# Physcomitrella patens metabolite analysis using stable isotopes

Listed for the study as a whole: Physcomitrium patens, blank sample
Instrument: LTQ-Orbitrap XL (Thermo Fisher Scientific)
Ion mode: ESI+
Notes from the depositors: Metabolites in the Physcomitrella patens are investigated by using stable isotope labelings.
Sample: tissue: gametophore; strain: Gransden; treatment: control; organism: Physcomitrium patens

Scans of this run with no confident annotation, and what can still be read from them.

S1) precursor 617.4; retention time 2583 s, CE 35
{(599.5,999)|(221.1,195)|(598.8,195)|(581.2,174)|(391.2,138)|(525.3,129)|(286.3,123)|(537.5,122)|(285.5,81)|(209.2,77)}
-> Best ion formula, uncertain: C40H57O5+. The call may need more than this one scan.

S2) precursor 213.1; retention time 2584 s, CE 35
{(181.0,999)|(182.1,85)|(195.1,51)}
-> Best ion formula, uncertain: C12H21O3+. The call may need more than this one scan.

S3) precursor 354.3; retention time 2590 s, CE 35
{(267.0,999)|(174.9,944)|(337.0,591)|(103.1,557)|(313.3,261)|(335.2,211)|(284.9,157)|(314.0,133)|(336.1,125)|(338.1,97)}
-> Best ion formula, uncertain: C17H40NO6+. The call may need more than this one scan.

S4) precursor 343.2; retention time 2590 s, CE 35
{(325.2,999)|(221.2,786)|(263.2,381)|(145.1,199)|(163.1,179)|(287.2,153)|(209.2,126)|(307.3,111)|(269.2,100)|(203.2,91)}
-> Best ion formula, uncertain: C22H31O3+. The call may need more than this one scan.

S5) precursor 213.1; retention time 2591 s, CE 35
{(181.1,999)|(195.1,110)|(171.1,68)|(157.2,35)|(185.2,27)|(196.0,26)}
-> Best ion formula, uncertain: C12H21O3+. The call may need more than this one scan.

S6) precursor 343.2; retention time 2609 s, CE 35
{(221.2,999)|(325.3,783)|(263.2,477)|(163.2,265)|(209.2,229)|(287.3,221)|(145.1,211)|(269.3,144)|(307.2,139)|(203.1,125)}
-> Best ion formula, uncertain: C22H31O3+. The call may need more than this one scan.

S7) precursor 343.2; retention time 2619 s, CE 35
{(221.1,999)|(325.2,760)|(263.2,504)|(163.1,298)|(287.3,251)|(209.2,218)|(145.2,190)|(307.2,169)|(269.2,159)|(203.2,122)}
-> Best ion formula, uncertain: C22H31O3+. The call may need more than this one scan.

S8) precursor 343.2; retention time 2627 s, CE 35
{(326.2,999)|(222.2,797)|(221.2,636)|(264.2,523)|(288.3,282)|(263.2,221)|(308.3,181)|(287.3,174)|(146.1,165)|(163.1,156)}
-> Best ion formula, uncertain: C22H31O3+. The call may need more than this one scan.

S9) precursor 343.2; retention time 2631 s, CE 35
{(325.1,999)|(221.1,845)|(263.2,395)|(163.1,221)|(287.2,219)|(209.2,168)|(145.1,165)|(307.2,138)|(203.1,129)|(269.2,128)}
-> Best ion formula, uncertain: C22H31O3+. The call may need more than this one scan.

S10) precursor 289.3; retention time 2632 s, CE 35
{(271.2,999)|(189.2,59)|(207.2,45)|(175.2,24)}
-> Best ion formula, uncertain: C20H33O+. The call may need more than this one scan.

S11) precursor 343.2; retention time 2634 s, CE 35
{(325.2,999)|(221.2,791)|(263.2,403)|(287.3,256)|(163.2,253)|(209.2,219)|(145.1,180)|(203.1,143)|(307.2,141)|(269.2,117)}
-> Best ion formula, uncertain: C22H31O3+. The call may need more than this one scan.

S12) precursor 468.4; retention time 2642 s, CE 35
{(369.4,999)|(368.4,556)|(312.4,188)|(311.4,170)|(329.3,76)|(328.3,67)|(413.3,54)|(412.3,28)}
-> Best ion formula, uncertain: C29H58NO3+. The call may need more than this one scan.

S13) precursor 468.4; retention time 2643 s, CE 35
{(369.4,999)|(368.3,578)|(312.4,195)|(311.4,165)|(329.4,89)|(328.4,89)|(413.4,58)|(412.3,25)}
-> Best ion formula, uncertain: C29H58NO3+. The call may need more than this one scan.

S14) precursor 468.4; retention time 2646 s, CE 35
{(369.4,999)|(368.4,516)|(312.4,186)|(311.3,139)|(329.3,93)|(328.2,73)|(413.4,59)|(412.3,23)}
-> Best ion formula, uncertain: C29H58NO3+. The call may need more than this one scan.

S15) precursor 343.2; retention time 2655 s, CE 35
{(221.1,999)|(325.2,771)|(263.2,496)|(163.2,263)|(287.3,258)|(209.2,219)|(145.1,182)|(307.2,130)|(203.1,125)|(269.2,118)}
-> Best ion formula, uncertain: C22H31O3+. The call may need more than this one scan.

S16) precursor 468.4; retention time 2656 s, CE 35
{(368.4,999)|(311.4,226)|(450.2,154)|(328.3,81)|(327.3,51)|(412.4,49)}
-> Best ion formula, uncertain: C29H58NO3+. The call may need more than this one scan.
Structure candidates for C29H57NO3 [M+H]+, most likely first: CCCCCCCCCCCCCCCCCC(=O)OCCN1C(C)(C)CC(O)CC1(C)C (46%) | none of these (54%)

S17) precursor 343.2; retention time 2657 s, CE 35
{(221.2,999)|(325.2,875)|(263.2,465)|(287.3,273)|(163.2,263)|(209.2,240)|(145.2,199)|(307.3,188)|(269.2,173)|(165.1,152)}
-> Best ion formula, uncertain: C22H31O3+. The call may need more than this one scan.

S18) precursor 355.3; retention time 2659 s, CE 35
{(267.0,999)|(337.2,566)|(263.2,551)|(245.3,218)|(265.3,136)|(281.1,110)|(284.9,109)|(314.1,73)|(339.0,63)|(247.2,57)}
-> Best ion formula, uncertain: C21H39O4+. The call may need more than this one scan.

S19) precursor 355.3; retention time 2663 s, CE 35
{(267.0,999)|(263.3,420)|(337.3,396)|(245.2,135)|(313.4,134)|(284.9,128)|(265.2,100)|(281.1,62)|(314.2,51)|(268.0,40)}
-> Best ion formula, uncertain: C21H39O4+. The call may need more than this one scan.

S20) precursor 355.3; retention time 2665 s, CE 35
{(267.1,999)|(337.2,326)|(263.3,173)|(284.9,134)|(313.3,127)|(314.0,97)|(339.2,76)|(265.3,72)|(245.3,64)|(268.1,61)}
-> Best ion formula, uncertain: C21H39O4+. The call may need more than this one scan.

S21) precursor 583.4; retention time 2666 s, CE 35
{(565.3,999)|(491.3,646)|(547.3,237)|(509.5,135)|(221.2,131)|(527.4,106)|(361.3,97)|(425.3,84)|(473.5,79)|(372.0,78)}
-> Best ion formula, uncertain: C40H55O3+. The call may need more than this one scan.

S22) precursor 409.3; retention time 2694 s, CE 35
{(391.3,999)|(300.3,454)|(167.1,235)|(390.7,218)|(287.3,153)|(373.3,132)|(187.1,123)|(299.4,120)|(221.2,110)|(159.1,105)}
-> Best ion formula, uncertain: C27H37O3+. The call may need more than this one scan.

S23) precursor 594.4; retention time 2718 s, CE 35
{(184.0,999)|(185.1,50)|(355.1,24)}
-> Best ion formula, uncertain: C29H57NO9P+. A better scan would help confirm this.

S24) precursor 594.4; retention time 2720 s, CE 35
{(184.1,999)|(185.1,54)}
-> Best ion formula, uncertain: C29H57NO9P+. A better scan would help confirm this.

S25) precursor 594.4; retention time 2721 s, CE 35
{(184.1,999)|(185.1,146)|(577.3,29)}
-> Tentatively the lipid PC 21:1;O (C29H56NO9P, [M+H]+). A better scan would help confirm this.

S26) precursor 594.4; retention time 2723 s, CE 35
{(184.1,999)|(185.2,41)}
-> Best ion formula, uncertain: C29H57NO9P+. A better scan would help confirm this.

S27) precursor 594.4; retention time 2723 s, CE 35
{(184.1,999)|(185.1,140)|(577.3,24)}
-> Best ion formula, uncertain: C29H57NO9P+. A better scan would help confirm this.

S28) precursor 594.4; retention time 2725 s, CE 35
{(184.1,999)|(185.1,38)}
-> Best ion formula, uncertain: C29H57NO9P+. A better scan would help confirm this.

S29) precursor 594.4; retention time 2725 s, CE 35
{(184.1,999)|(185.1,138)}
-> Best ion formula, uncertain: C29H57NO9P+. A better scan would help confirm this.

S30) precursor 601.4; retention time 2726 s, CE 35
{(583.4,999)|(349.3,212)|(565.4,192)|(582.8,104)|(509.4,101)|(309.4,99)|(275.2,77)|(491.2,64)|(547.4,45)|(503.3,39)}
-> Best ion formula, uncertain: C40H57O4+. The call may need more than this one scan.

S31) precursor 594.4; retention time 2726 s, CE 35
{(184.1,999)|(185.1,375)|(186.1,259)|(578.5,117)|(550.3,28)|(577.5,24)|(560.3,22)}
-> Tentatively the lipid PC 21:1;O (C29H56NO9P, [M+H]+). A better scan would help confirm this.

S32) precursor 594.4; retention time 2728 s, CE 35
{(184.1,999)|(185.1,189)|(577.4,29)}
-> Tentatively the lipid PC 21:1;O (C29H56NO9P, [M+H]+). A better scan would help confirm this.

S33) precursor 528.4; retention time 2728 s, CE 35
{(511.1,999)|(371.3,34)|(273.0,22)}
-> Best ion formula, uncertain: C26H58NO9+. The call may need more than this one scan.

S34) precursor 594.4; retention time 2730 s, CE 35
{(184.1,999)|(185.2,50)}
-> Best ion formula, uncertain: C29H57NO9P+. A better scan would help confirm this.
